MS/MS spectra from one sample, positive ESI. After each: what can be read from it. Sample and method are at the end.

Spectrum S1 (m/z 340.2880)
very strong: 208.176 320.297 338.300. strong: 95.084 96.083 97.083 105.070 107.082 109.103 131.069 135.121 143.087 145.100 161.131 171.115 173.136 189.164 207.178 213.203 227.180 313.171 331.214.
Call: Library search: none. No confident formula. Low-mass fragments fit 105.070 C8H9+. RT 450 s.

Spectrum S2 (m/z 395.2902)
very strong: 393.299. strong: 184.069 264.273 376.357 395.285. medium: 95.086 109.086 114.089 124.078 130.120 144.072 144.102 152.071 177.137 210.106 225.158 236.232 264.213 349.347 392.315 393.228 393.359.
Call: Tentative composition C25H40NaO2+. Another ion of the same compound would help confirm this. RT 506 s.

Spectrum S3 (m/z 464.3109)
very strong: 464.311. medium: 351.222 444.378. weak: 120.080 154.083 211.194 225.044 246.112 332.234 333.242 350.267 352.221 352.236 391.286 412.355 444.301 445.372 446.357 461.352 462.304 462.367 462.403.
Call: Ion formula C28H43NNaO3+; adduct and structure open. Another ion of the same compound would help confirm this. RT 434 s.

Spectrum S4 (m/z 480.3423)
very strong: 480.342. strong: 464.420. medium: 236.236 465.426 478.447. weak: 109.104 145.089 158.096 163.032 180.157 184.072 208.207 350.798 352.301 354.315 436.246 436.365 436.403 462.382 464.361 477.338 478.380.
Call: Tentative composition C24H51NO6P+. RT 518 s.

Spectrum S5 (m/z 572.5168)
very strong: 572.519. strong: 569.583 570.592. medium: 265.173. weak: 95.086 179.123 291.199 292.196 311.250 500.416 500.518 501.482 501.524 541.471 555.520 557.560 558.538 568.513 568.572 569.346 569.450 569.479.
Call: Tentative composition C34H70NO5+. This scan alone may not settle the call. RT 536 s.

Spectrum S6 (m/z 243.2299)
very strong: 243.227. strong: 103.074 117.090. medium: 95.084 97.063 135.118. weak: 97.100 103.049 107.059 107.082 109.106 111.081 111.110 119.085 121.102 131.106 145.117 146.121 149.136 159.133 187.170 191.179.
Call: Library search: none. Candidate ion formulas, none certain: C15H31O2+, score 0.72. If right, neutral C15H30O2, [M+H]+. Assuming C15H31O2+: assigned ions: 191.179 C14H23+, 131.106 C7H15O2+, 117.090 C6H13O2+, 111.081 C7H11O+, 103.074 C5H11O2+, 97.100 C7H13+, 97.063 C6H9O+, 95.084 C7H11+. RT 468 s.

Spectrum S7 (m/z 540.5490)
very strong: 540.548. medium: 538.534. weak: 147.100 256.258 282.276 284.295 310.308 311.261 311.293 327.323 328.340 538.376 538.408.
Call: Likely inorganic or metal-containing ion. This scan alone may not settle the call. RT 549 s.

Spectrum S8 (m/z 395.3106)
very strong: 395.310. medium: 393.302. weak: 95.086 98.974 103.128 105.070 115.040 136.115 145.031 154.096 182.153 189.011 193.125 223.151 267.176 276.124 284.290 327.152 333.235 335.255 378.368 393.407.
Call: Tentative composition C22H44NaO4+. Another ion of the same compound would help confirm this. RT 447 s.

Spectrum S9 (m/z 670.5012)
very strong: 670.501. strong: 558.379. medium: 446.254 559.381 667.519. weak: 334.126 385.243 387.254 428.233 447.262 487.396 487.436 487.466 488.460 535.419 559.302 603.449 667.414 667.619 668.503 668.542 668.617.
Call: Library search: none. Candidate ion formulas, none certain: C41H68NO6+, score 0.17. RT 560 s.

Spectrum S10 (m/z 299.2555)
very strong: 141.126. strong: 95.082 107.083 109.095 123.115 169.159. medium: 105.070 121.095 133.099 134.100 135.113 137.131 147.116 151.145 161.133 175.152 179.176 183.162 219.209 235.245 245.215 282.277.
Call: Tentative composition C18H35O3+. Much of the strong signal is not assigned to this ion. RT 403 s.

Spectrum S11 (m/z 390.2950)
very strong: 120.080 [C8H10N+] 390.295 [C24H40NO3+ precursor]. medium: 121.086 [C5H13O3+] 166.086 [C9H12NO2+]. weak: 95.087 103.049 109.094 118.064 120.037 131.047 149.022 [C8H5O3+] 154.065 154.083 155.084 180.095 184.071 199.145 237.228 313.270 [C19H37O3+ loss of C5H3N] 370.358 372.324 388.384.
Call: [M+H]+ of C24H39NO3; probably Phe-C15:0, CCCCCCCCCCCCCCC(=O)NC(Cc1ccccc1)C(=O)O or a near isomer. Class: Carboxylic acids and derivatives. RT 426 s.
Possible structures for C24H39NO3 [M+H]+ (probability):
- Phe-C15:0, CCCCCCCCCCCCCCC(=O)NC(Cc1ccccc1)C(=O)O 28%
- methyl 3-phenyl-2-(tetradecanoylamino)propanoate, CCCCCCCCCCCCCC(=O)NC(Cc1ccccc1)C(=O)OC 3%
- something else 69%

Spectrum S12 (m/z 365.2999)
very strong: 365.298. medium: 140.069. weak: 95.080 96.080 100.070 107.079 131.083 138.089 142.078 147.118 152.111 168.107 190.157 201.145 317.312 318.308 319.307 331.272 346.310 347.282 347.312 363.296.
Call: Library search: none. No confident formula. Low-mass fragments fit 107.079 C3H11N2O2+, 96.080 C6H10N+. RT 452 s.

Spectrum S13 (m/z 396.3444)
very strong: 132.101 [C6H14NO2+]. medium: 95.086 [C7H11+] 121.100 [C9H13+] 135.115 [C10H15+] 394.300. weak: 95.048 97.093 107.083 109.098 111.076 111.113 133.103 145.106 149.131 152.081 163.149 173.090 191.106 247.241 [C18H31+] 265.251 335.267 352.299.
Call: C24H46NO3+; most likely C24H45NO3 as [M+H]+. No structure assigned. RT 456 s.

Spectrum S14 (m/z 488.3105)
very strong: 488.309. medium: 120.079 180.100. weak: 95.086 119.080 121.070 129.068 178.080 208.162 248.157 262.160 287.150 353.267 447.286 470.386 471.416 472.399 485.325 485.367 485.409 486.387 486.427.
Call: Tentative composition C30H43NNaO3+. Another ion of the same compound would help confirm this. RT 463 s.

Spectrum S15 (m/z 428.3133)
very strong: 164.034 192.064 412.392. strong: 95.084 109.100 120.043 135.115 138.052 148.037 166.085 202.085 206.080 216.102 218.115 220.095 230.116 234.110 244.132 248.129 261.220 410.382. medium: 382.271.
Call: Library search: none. No confident formula. Neutral losses: C2H6O to 382.271. RT 478 s.

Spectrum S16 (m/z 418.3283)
very strong: 119.084 [C9H11+] 132.100 133.101 [C10H13+] 203.178 [C15H23+] 416.312. strong: 105.069 [C8H9+] 120.079 [C8H10N+] 129.067 131.085 [C10H11+] 145.101 [C11H13+] 147.116 [C11H15+] 157.100 [C12H13+] 161.131 [C12H17+] 171.118 185.130 [C14H17+] 189.162 [C14H21+] 269.225 [C20H29+] 287.234 [C20H31O+]. medium: 159.115 [C12H15+] 175.144 245.227 415.412.
Call: Probably FA 20:4 amide of leucine, C26H43NO3, as [M+H]+. RT 436 s.

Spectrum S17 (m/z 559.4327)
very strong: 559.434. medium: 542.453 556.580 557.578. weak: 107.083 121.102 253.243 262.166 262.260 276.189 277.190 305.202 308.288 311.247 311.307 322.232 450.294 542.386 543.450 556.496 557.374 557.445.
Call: Tentative composition C35H59O5+. Another ion of the same compound would help confirm this. RT 550 s.

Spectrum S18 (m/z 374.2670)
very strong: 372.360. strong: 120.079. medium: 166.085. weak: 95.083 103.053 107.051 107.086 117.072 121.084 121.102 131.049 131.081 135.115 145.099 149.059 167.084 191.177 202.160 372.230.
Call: C23H36NO3+; most likely C23H35NO3 as [M+H]+. No structure assigned. RT 402 s.

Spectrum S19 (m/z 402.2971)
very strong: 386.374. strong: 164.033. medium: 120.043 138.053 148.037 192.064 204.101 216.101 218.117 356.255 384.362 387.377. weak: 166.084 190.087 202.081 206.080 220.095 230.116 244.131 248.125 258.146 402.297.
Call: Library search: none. No confident formula. Neutral losses: C2H6O to 356.255. RT 471 s.

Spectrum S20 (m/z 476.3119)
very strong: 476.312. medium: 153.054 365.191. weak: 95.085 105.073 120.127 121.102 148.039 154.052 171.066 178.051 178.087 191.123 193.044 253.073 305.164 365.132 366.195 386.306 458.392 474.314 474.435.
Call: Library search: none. No confident formula. Low-mass fragments fit 121.102 C9H13+, 95.085 C7H11+. RT 486 s.

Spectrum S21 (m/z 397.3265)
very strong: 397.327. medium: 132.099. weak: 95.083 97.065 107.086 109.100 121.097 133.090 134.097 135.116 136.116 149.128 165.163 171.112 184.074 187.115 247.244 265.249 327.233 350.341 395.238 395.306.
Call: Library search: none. No confident formula. Low-mass fragments fit 165.163 C12H21+, 135.116 C10H15+, 109.100 C8H13+, 107.086 C8H11+, 97.065 C6H9O+. RT 461 s.

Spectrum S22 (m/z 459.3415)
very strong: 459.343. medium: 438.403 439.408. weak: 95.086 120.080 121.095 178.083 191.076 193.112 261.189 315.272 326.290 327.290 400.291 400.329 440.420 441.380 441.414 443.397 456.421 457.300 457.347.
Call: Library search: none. No confident formula. Low-mass fragments fit 121.095 C4H13N2O2+, 120.080 C8H10N+, 95.086 C7H11+. Commonly read as 120.080 (phenylalanine immonium), though other structures fit. RT 513 s.

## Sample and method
Source given for the study: animalia
Acquired on: maXis
Preparation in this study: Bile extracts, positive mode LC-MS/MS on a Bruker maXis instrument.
This injection: method: positive mode LC-MS/MS, maXis; material: intestine
Data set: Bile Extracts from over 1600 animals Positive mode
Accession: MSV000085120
